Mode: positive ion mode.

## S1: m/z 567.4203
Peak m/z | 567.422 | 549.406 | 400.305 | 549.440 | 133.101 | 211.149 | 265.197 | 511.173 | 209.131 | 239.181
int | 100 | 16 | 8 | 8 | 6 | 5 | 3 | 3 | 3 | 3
Losses from the precursor: H2O to 549.406. Small ions: 133.101 C10H13+. Observed at 4.6 min.

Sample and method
Species: Homo sapiens
Neuropathy: present
Method: reversed-phase LC-MS positive mode QTOF
Material: plasma
Clinical group: diabetic
Study: Metabolomics Workbench ST000743 - GNPS - Metabolomics of bariatric weight loss
